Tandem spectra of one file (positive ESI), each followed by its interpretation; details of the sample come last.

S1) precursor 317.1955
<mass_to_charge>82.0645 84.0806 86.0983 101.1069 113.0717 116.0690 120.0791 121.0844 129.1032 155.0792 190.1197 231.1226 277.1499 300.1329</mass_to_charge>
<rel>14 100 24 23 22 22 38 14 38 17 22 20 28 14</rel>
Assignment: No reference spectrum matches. No formula scored well. Low-mass fragments fit 113.0717 C5H9N2O+, 101.1069 C5H13N2+, 84.0806 C5H10N+, 82.0645 C5H8N+. Commonly read as 84.0806 (lysine or pipecolate immonium), though other structures fit. Eluted at 2.1 min.

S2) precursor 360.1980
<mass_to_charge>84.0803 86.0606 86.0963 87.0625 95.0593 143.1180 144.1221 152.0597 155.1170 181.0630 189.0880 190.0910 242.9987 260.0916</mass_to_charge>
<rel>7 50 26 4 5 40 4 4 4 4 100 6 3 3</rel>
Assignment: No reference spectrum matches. Tentative formulas, best first: C12H30N3O9+ (score 0.24, explains 62%). Low-mass fragments fit 143.1180 C7H15N2O+, 86.0963 C5H12N+, 86.0606 C4H8NO+, 84.0803 C5H10N+. Commonly read as 86.0963 (leucine or isoleucine immonium), though other structures fit. Eluted at 1.3 min.

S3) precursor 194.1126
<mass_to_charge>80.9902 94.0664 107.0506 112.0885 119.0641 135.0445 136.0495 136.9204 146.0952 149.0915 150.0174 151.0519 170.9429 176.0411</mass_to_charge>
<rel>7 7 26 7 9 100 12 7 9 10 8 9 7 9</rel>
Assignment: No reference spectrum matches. No formula scored well. Mass differences fit CH3NO to 149.0915. Low-mass fragments fit 149.0915 C5H13N2O3+. Eluted at 1.6 min.

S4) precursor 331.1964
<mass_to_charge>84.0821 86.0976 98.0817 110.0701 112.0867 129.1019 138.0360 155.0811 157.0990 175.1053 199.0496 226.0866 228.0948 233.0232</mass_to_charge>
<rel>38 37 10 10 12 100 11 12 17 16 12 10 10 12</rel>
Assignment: Ion formula C14H27N4O5+; adduct and structure open. A better scan would help confirm this. Eluted at 1.3 min.

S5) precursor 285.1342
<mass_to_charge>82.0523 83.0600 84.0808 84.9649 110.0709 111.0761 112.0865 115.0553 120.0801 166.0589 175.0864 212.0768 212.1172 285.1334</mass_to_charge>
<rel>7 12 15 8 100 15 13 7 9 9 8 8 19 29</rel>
<label>"" "C4H7N2+" "C5H10N+" "" "C5H8N3+" "" "C5H10N3+" "" "C8H10N+" "" "C10H11N2O+" "" "C13H14N3+ loss of C2H3NO2" "C15H17N4O2+ precursor"</label>
Assignment: Likely formula C15H16N4O2 ([M+H]+, ion C15H17N4O2+). A better scan would help confirm this. Eluted at 1.7 min.
Chance of each structure for C15H16N4O2 [M+H]+: CYCLO(-HIS-PHE), O=C1NC(Cc2cnc[nH]2)C(=O)NC1Cc1ccccc1 (15%) | not listed (85%)

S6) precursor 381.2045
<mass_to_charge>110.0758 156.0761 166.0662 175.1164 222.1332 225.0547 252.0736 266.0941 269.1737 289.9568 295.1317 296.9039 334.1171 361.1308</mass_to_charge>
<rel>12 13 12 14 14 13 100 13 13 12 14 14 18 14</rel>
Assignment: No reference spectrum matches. No formula scored well. Low-mass fragments fit 156.0761 C6H10N3O2+. Eluted at 1.6 min.

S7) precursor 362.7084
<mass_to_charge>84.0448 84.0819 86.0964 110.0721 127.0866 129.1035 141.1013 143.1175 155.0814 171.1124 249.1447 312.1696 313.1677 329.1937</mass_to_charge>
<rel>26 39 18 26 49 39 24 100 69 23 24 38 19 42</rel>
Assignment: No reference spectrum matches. No formula scored well. Low-mass fragments fit 86.0964 C5H12N+, 84.0448 C4H6NO+. Commonly read as 86.0964 (leucine or isoleucine immonium), 84.0448 (glutamate or glutamine fragment), though other structures fit. Eluted at 2.2 min.

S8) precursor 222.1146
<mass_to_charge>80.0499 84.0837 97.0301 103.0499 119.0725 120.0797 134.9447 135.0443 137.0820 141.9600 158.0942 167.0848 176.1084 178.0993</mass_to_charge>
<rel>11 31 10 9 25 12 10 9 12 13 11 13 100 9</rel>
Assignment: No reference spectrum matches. No formula scored well. Mass differences fit CH2O2 to 176.1084. Low-mass fragments fit 80.0499 C5H6N+. Eluted at 1.4 min.

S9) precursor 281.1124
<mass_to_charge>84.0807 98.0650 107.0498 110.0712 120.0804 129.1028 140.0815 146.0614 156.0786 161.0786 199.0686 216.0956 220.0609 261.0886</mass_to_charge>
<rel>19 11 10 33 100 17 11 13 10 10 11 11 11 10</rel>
<label>"C5H10N+" "" "C7H7O+" "" "C8H10N+" "C6H13N2O+" "" "" "" "" "" "" "C11H10NO4+ loss of C2H7NO" ""</label>
Assignment: Tentatively Asp-Phe, NC(CC(=O)O)C(=O)NC(Cc1ccccc1)C(=O)O or a related isomer (C13H16N2O5, [M+H]+). Class: Carboxylic acids and derivatives. A better scan would help confirm this. Eluted at 2.2 min.
Chance of each structure for C13H16N2O5 [M+H]+: Asp-Phe, NC(CC(=O)O)C(=O)NC(Cc1ccccc1)C(=O)O (54%) | H-phe-asp-oh, NC(Cc1ccccc1)C(=O)NC(CC(=O)O)C(=O)O (22%) | not listed (24%)

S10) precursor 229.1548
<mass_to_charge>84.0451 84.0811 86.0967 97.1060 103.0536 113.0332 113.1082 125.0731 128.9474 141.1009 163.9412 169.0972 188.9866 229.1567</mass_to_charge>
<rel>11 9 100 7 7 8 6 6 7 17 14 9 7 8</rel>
<label>"C4H6NO+" "C5H10N+" "C5H12N+" "" "C8H7+" "" "C6H13N2+" "" "" "" "" "C8H13N2O2+ loss of C3H8O" "" "C11H21N2O3+ precursor"</label>
Assignment: Likely formula C11H20N2O3 ([M+H]+, ion C11H21N2O3+). Class: Carboxylic acids and derivatives. Eluted at 1.5 min.

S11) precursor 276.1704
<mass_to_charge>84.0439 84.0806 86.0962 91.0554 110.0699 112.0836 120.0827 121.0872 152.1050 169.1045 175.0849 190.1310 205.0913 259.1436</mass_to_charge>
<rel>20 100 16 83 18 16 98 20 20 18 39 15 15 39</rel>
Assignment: Likely formula C15H21N3O2 ([M+H]+, ion C15H22N3O2+). Eluted at 1.3 min.

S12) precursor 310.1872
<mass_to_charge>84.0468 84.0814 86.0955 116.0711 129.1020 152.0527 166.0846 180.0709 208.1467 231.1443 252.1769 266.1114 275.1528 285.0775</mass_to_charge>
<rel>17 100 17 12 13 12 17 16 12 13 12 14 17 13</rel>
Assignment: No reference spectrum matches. No formula scored well. Low-mass fragments fit 116.0711 C5H10NO2+, 86.0955 C5H12N+, 84.0814 C5H10N+. Commonly read as 86.0955 (leucine or isoleucine immonium), 84.0814 (lysine or pipecolate immonium), though other structures fit. Eluted at 2.1 min.

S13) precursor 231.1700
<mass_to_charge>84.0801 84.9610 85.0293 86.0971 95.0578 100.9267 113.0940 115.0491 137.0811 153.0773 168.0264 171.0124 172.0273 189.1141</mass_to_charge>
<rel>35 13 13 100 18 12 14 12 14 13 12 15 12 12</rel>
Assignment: Best ion formula, uncertain: C11H23N2O3+. Eluted at 1.4 min.

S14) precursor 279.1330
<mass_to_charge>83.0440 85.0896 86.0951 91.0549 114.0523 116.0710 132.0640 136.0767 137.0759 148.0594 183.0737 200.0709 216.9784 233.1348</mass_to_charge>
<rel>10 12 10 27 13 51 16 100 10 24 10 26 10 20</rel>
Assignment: Best ion formula, uncertain: C14H19N2O4+. Eluted at 1.6 min.

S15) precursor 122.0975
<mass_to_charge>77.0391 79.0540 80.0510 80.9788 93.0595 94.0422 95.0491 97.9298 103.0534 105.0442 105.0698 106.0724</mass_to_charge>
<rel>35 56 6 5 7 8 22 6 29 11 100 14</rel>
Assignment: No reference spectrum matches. No formula scored well. Mass differences fit NH3 to 105.0698, C2H7N to 77.0391. Low-mass fragments fit 105.0698 C8H9+, 79.0540 C6H7+, 77.0391 C6H5+. Eluted at 1.3 min.

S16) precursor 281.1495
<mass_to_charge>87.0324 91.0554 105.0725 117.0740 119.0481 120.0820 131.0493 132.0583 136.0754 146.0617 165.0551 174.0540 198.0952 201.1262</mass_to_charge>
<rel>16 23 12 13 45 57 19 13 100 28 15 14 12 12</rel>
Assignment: Likely formula C14H20N2O4 ([M+H]+, ion C14H21N2O4+). Eluted at 1.3 min.

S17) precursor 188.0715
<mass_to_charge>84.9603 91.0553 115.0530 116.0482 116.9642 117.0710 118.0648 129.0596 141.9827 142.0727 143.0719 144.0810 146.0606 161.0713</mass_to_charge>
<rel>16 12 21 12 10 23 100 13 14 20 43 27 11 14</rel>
<label>"" "" "" "" "" "" "C8H8N+ loss of C3H2O2" "" "" "" "C10H9N+•" "C10H10N+ loss of CO2" "C9H8NO+ loss of C2H2O" ""</label>
Assignment: Best ion formula, uncertain: C11H10NO2+. Eluted at 1.8 min.

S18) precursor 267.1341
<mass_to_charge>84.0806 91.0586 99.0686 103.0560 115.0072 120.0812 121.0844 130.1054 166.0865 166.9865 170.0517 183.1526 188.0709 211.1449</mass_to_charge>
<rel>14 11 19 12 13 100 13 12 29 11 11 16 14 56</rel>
<label>"C5H10N+" "" "" "" "" "C8H10N+" "" "" "C9H12NO2+" "" "" "" "C11H10NO2+ loss of C2H9NO2" "C11H19N2O2+ loss of C2O2"</label>
Assignment: Likely formula C13H18N2O4 ([M+H]+, ion C13H19N2O4+). Class: Carboxylic acids and derivatives. Eluted at 1.9 min.
Chance of each structure for C13H18N2O4 [M+H]+: H-Thr-Phe-OH, CC(O)C(N)C(=O)NC(Cc1ccccc1)C(=O)O (19%) | 2-(2-hydroxypropylcarbamoylamino)-3-phenylpropanoic acid, CC(O)CNC(=O)NC(Cc1ccccc1)C(=O)O (5%) | not listed (76%)

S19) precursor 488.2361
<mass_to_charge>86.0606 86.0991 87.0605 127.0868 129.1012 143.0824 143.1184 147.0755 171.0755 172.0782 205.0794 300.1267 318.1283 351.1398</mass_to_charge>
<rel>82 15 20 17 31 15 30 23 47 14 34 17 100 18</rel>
<label>"C4H8NO+" "" "" "C6H11N2O+" "" "C6H11N2O2+" "C7H15N2O+" "" "C7H11N2O3+" "" "" "" "C12H20N3O7+" "C13H23N2O9+"</label>
Assignment: Best ion formula, uncertain: C20H34N5O9+. Eluted at 2.2 min.
Chance of each structure for C20H33N5O9 [M+H]+: CC(C)CC(NC(=O)CN)C(=O)N1CC(O)CC1C(=O)NCC(=O)NC(CCC(=O)O)C(=O)O (38%) | CC(C)CC(NC(=O)CNC(=O)C1CCCN1C(=O)C(N)CC(=O)O)C(=O)NC(CO)C(=O)O (4%) | CC(C)CC(NC(=O)C(N)CC(=O)O)C(=O)N1CC(O)CC1C(=O)NCC(=O)NC(C)C(=O)O (in silico) (3%) | not listed (55%)

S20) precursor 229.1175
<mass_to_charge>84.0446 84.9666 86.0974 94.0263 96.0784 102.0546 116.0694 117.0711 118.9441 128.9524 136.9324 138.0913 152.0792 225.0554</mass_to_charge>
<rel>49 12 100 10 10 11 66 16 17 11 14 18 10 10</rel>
<label>"C4H6NO+" "" "C5H12N+" "" "" "C4H8NO2+" "" "" "" "" "" "C8H12NO+ loss of C2H5NO3" "" ""</label>
Assignment: Ion formula C10H17N2O4+; adduct and structure open. A better scan would help confirm this. Eluted at 1.9 min.

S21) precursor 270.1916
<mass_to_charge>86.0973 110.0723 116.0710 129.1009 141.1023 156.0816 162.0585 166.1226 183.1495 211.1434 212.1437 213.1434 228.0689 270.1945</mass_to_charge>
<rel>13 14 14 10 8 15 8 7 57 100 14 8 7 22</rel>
<label>"C5H12N+" "" "C5H10NO2+" "" "C7H13N2O+" "" "" "C10H16NO+" "C10H19N2O+ loss of C2H5N3O" "C11H19N2O2+ loss of CH5N3" "" "" "" "C12H24N5O2+ precursor"</label>
Assignment: Best ion formula, uncertain: C12H24N5O2+. A better scan would help confirm this. Eluted at 1.5 min.
Chance of each structure for C12H23N5O2 [M+H]+: cyclo(L-Leu-Arg), CC(C)CC1NC(=O)C(CCCNC(=N)N)NC1=O (25%) | CCC(C)C1NC(=O)C(CCCNC(=N)N)NC1=O (in silico) (3%) | not listed (72%)

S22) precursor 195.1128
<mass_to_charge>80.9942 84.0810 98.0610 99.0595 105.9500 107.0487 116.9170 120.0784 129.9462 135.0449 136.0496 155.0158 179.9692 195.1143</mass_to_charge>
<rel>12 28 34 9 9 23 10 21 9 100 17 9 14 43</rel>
<label>"" "C5H10N+" "C5H8NO+ loss of C5H7NO" "" "" "C7H7O+ loss of C3H8N2O" "" "" "" "C8H7O2+ loss of C2H8N2" "" "" "" "C10H15N2O2+ precursor"</label>
Assignment: Likely formula C10H14N2O2 ([M+H]+, ion C10H15N2O2+). Eluted at 2.0 min.
Chance of each structure for C10H14N2O2 [M+H]+: 4-[(2-aminoethylamino)methyl]benzoic acid, NCCNCc1ccc(C(=O)O)cc1 (19%) | not listed (81%)

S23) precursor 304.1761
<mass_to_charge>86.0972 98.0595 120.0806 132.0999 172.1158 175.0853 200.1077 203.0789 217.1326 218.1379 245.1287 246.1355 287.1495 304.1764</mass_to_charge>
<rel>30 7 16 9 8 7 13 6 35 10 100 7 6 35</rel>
<label>"C5H12N+" "C5H8NO+" "C8H10N+" "" "" "" "C13H14NO+" "" "C13H17N2O+ loss of C2H5N3O" "" "C14H17N2O2+ loss of CH5N3" "C12H16N5O+ loss of C3H6O" "C15H19N4O2+ loss of NH3" "C15H22N5O2+ precursor"</label>
Assignment: Likely N=C(N)NCCCC1NC(=O)C(Cc2ccccc2)NC1=O or a close isomer (C15H21N5O2, [M+H]+). Class: Carboxylic acids and derivatives. Eluted at 1.8 min.
Chance of each structure for C15H21N5O2 [M+H]+: N=C(N)NCCCC1NC(=O)C(Cc2ccccc2)NC1=O (73%) | not listed (27%)

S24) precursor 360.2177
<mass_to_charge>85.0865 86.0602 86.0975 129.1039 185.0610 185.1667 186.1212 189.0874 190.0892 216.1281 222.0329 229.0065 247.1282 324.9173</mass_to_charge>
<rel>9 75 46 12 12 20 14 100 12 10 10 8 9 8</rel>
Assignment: Best ion formula, uncertain: C21H30NO4+. A better scan would help confirm this. Some main peaks are unassigned, so the spectrum may be mixed. Eluted at 1.4 min.

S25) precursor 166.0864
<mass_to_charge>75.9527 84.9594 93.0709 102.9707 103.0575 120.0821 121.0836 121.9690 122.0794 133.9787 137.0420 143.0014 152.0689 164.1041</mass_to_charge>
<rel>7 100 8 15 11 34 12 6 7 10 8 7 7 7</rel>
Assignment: Ion formula C9H12NO2+; adduct and structure open. A better scan would help confirm this. Some main peaks are unassigned, so the spectrum may be mixed. Eluted at 1.7 min.

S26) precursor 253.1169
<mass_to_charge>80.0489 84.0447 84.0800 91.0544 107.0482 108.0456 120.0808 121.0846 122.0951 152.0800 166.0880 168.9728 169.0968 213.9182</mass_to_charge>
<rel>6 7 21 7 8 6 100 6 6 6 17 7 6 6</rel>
<label>"C5H6N+" "C4H6NO+" "C5H10N+" "C7H7+" "C7H7O+" "" "C8H10N+" "" "" "" "" "" "C8H13N2O2+ loss of C4H4O2" ""</label>
Assignment: Tentatively Ser-phe, NC(CO)C(=O)NC(Cc1ccccc1)C(=O)O or a related isomer (C12H16N2O4, [M+H]+). A better scan would help confirm this. Eluted at 1.5 min.
Chance of each structure for C12H16N2O4 [M+H]+: Ser-phe, NC(CO)C(=O)NC(Cc1ccccc1)C(=O)O (16%) | H-Phe-Ser-OH, NC(Cc1ccccc1)C(=O)NC(CO)C(=O)O (3%) | not listed (81%)

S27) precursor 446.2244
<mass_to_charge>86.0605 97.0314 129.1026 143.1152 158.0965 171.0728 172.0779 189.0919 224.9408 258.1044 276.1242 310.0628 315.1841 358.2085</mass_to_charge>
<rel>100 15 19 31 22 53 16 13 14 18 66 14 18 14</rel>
<label>"C4H8NO+" "" "C6H13N2O+" "" "C11H12N+" "" "" "C12H13O2+" "" "C5H16N5O7+" "C15H18NO4+" "" "" "C15H28N5O5+ loss of C3H4O3"</label>
Assignment: Best ion formula, uncertain: C18H32N5O8+. A better scan would help confirm this. Eluted at 1.5 min.

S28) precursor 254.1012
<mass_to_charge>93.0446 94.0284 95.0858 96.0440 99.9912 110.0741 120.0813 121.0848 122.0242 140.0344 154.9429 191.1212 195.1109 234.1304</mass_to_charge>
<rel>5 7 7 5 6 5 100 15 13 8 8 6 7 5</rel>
<label>"" "C5H4NO+" "C7H11+" "C5H6NO+" "" "" "C8H10N+" "" "C6H4NO2+" "C6H6NO3+" "" "" "" ""</label>
Assignment: Best ion formula, uncertain: C12H16NO5+. A better scan would help confirm this. Eluted at 1.6 min.

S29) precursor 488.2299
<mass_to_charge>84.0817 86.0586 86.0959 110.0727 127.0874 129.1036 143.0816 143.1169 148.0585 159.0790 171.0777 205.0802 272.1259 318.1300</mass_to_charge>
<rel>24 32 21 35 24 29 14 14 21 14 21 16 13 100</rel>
<label>"C5H10N+" "" "C5H12N+" "" "C6H11N2O+" "" "C6H11N2O2+" "" "" "C9H9N3+•" "" "C11H13N2S+" "C14H16N4O2+•" "C21H20NS+"</label>
Assignment: Best ion formula, uncertain: C24H34N5O4S+. A better scan would help confirm this. Eluted at 2.1 min.
Chance of each structure for C24H33N5O4S [M+H]+: Cc1ncsc1-c1ccc(CNC(=O)C2CC(O)CN2C(=O)C(NC(=O)CN)C(C)(C)C)cc1 (26%) | not listed (74%)

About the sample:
Instrument: maXis
Preparation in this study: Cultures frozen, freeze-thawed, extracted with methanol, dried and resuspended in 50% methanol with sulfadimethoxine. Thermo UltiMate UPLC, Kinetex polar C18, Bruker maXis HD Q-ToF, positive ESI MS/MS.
Sample: strain: Propionibacterium acnes HL050PA3; run type: medium control; extract: methanol; method: polar C18 reverse phase, positive ESI, maXis Q-ToF; medium: fecal culture medium with bile salts; time: 72 h anaerobic incubation
Study: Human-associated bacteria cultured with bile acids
